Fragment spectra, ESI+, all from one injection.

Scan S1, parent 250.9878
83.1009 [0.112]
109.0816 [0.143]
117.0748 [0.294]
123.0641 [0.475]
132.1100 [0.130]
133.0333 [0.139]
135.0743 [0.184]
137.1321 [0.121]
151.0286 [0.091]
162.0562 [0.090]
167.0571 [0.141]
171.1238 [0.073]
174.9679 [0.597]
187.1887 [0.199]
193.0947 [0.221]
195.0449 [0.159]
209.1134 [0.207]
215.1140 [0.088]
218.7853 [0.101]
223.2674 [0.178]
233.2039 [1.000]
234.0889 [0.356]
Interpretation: Reads as inorganic or metal-containing ion. A better scan would help confirm this. Elutes at 75.0 min.

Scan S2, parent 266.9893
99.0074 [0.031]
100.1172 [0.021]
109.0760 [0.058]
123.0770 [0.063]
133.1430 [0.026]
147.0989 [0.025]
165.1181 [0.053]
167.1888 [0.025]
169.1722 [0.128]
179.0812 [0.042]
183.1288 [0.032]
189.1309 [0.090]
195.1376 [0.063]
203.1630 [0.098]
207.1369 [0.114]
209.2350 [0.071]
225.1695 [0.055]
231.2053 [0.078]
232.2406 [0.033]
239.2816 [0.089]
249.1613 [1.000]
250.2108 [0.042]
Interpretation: Reads as inorganic or metal-containing ion. A better scan would help confirm this. Elutes at 75.0 min.

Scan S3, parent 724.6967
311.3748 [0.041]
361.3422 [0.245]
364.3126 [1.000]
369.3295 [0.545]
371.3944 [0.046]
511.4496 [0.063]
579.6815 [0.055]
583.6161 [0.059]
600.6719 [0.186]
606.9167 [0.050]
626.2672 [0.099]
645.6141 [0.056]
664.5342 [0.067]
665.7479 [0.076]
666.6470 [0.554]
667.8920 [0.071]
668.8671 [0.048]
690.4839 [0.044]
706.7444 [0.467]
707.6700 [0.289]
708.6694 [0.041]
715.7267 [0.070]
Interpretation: Tentatively the lipid CE 22:1 (C49H86O2, [M+NH4]+). Elutes at 75.2 min.

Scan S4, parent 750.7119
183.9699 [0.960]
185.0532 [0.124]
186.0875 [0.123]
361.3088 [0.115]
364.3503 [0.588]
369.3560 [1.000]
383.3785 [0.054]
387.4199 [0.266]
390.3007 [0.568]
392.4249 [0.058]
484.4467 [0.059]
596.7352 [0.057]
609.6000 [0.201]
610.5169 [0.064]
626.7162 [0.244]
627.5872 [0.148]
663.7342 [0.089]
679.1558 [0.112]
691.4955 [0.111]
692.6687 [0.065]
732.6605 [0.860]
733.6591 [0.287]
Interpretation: Tentative composition C51H92NO2+. Some main peaks are unassigned, so the spectrum may be mixed. Elutes at 75.2 min.

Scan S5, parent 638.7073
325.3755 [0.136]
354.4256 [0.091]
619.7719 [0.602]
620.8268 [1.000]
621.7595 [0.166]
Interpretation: Reads as inorganic or metal-containing ion. Elutes at 75.3 min.

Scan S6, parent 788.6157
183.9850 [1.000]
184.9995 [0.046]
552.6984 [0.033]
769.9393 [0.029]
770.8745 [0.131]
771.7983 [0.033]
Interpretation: Tentative composition C44H87NO8P+. A better scan would help confirm this. Some main peaks are unassigned, so the spectrum may be mixed. Elutes at 75.5 min.

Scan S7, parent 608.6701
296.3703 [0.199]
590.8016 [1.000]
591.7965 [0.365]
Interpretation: Reads as inorganic or metal-containing ion. A better scan would help confirm this. Elutes at 75.5 min.

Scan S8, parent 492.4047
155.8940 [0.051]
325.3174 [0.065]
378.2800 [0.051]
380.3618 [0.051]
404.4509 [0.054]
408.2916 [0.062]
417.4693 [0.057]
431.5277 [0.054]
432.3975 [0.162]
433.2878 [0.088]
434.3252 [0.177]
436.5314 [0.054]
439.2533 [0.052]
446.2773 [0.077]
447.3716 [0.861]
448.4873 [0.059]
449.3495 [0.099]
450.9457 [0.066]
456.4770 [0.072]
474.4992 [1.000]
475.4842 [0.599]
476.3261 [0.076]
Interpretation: Tentative composition C30H54NO4+. A better scan would help confirm this. Some main peaks are unassigned, so the spectrum may be mixed. Elutes at 75.6 min.

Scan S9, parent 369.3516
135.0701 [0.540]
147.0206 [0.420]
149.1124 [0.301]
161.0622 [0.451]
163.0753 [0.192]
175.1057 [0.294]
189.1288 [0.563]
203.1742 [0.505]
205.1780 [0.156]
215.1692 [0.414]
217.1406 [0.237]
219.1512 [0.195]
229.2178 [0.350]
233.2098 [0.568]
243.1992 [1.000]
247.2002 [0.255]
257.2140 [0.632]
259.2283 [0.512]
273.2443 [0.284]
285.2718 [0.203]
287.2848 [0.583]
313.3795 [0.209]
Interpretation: The ion is C27H45+. A better scan would help confirm this. Some main peaks are unassigned, so the spectrum may be mixed. Elutes at 75.7 min.

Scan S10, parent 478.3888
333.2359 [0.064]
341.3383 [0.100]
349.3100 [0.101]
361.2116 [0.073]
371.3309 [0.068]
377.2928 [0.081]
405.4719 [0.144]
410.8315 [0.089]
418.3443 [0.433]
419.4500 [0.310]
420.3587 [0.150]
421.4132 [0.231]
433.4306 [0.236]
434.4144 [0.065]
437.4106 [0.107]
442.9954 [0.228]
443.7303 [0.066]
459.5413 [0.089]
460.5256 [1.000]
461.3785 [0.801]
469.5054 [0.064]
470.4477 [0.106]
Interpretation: Tentative composition C29H52NO4+. Some main peaks are unassigned, so the spectrum may be mixed. Elutes at 75.8 min.

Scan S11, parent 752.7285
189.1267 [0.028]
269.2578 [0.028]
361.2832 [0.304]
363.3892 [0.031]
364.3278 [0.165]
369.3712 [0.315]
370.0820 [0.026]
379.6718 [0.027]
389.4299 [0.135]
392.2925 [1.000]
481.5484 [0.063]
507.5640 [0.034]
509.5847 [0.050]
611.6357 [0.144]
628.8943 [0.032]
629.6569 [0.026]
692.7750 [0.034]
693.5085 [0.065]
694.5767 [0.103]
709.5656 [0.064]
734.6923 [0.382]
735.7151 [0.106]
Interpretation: Tentative composition C51H94NO2+. Elutes at 75.8 min.

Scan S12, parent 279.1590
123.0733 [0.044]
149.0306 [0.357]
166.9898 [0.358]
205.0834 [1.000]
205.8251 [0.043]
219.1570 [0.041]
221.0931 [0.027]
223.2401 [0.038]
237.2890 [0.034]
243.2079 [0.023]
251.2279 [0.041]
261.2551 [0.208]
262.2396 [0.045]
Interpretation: The ion is C16H23O4+. A better scan would help confirm this. Some main peaks are unassigned, so the spectrum may be mixed. Elutes at 75.9 min.

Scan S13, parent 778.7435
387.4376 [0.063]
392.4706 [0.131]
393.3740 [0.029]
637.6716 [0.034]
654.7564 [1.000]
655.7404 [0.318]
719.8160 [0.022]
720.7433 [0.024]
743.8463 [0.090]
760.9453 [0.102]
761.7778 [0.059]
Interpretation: Tentative composition C53H96NO2+. Some main peaks are unassigned, so the spectrum may be mixed. Elutes at 76.0 min.

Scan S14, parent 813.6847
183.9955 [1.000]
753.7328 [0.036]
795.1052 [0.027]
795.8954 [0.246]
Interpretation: Tentative composition C47H94N2O6P+. A better scan would help confirm this. Elutes at 76.0 min.

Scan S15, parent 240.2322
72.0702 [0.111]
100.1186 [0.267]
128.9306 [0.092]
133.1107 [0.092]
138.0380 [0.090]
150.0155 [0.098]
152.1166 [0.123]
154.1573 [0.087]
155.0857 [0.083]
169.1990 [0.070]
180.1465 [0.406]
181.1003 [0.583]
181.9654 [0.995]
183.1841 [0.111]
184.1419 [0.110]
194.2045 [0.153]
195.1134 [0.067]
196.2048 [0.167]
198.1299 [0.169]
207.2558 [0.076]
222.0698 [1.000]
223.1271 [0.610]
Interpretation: Tentative composition C15H30NO+. Some main peaks are unassigned, so the spectrum may be mixed. Elutes at 76.0 min.

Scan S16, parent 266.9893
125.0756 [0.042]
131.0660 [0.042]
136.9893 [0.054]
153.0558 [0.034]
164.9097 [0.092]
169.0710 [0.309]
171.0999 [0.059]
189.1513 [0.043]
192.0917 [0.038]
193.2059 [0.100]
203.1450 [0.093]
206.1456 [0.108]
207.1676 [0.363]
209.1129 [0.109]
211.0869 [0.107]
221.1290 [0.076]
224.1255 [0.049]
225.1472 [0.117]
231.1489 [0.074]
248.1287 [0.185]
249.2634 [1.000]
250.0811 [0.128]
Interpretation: Reads as inorganic or metal-containing ion. A better scan would help confirm this. Elutes at 76.1 min.

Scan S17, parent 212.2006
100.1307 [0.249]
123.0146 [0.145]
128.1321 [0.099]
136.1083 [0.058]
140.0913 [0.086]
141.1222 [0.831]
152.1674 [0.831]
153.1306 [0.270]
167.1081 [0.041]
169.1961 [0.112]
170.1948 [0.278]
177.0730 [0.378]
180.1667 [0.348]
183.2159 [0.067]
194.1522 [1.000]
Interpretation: Tentative composition C13H26NO+. A better scan would help confirm this. Some main peaks are unassigned, so the spectrum may be mixed. Elutes at 76.2 min.

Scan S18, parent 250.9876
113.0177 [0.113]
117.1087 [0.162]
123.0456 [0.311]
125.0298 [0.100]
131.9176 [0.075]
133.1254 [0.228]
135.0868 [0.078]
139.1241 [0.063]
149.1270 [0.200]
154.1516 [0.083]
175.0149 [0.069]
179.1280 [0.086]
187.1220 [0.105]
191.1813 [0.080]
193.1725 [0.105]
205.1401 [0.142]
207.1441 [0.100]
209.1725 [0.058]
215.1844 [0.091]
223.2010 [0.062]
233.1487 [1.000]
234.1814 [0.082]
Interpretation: Reads as inorganic or metal-containing ion. A better scan would help confirm this. Elutes at 76.2 min.

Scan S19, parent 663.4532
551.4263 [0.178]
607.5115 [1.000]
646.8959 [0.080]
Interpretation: The ion is C42H64O4P+. A better scan would help confirm this. Some main peaks are unassigned, so the spectrum may be mixed. Elutes at 76.3 min.

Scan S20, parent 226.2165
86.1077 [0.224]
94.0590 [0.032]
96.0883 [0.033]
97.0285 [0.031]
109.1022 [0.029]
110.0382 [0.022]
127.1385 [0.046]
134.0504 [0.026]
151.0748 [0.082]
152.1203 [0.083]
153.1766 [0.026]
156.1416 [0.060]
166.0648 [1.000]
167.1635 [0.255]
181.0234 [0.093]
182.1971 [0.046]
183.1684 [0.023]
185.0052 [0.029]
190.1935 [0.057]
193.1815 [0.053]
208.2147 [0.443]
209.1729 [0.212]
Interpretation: Tentative composition C14H28NO+. This ion alone may not settle the call. Some main peaks are unassigned, so the spectrum may be mixed. Elutes at 76.4 min.

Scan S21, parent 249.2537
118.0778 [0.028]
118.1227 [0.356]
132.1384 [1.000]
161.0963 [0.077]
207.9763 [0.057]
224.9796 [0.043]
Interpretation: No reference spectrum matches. Formula: undetermined. Low-mass fragments fit 132.1384 C7H18NO+, 118.1227 C6H16NO+. Elutes at 76.5 min.

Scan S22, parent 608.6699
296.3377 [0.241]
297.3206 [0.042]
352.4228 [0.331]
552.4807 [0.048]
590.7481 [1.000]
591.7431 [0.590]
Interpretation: Reads as inorganic or metal-containing ion. A better scan would help confirm this. Elutes at 76.6 min.

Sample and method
Organism: Homo sapiens
Acquired on: LTQ Orbitrap Velos
Treatment: icMERS-CoV infection
Time: 36 h
Material: primary lung fibroblasts
Method: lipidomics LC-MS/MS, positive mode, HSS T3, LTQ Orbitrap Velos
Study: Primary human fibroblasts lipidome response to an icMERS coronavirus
